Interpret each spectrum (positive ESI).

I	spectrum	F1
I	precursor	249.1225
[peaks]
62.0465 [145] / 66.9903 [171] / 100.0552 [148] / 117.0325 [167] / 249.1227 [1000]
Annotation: Tentative composition C13H17N2O3+. A better scan would help confirm this. RT 4.5 min. CE 35.

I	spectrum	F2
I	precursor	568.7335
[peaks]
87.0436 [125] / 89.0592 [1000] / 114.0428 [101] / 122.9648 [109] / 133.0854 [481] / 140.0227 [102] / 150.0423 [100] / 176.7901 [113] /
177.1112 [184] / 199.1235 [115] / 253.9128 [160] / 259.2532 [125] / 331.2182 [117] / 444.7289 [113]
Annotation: Unassigned. The spectrum may be mixed. RT 4.4 min. CE 35.

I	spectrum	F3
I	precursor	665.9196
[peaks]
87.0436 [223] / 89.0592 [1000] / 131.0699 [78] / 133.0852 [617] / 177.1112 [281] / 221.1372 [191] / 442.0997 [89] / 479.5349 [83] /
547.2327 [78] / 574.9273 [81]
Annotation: No confident match or formula. The spectrum may be mixed. RT 4.4 min. CE 35.

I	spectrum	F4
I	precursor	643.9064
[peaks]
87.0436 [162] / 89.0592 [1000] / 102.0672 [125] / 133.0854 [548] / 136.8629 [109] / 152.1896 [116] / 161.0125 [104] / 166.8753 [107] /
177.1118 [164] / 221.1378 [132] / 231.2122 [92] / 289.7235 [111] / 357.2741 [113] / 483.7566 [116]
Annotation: No annotation. The spectrum may be mixed. RT 4.4 min. CE 35.

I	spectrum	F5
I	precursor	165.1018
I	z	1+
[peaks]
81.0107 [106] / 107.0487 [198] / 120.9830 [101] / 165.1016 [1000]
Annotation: Likely formula C9H12N2O ([M+H]+, ion C9H13N2O+). RT 4.4 min. CE 35.

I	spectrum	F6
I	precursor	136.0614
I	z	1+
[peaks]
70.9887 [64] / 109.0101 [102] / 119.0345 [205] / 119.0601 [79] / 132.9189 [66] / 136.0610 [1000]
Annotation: Composition C5H6N5+; not identified further. The spectrum may be mixed. RT 4.4 min. CE 35.

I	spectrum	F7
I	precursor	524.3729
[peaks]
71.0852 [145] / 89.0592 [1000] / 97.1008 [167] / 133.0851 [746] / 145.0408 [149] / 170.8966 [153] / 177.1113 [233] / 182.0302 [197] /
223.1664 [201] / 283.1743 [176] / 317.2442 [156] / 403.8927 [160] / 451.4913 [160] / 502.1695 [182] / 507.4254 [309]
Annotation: Unknown. The spectrum may be mixed. RT 4.5 min. CE 35.

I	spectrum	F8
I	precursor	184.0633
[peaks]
60.0805 [118] C3H10N+ protonated trimethylamine / 104.1064 [1000] C5H14NO+ choline / 184.0630 [378] C5H14NO4S+ (precursor)
Annotation: Likely choline sulfate, C[N+](C)(C)CCOS(=O)(=O)[O-] (C5H13NO4S, [M+H]+). Likely class: Organic sulfuric acids and derivatives. RT 4.4 min. CE 35.
Ranked candidates for C5H13NO4S [M+H]+: choline sulfate, C[N+](C)(C)CCOS(=O)(=O)[O-]: 82%; other: 18%

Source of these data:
Source: Homo sapiens
MS platform: Obitrap ID-X Tribrid
Decomposition stage: Skeletonised
Material: tibial bone
Clinical group: deceased body donor
Method: HILIC, positive ESI, metabolomics
Time: 219 days post-mortem
Title: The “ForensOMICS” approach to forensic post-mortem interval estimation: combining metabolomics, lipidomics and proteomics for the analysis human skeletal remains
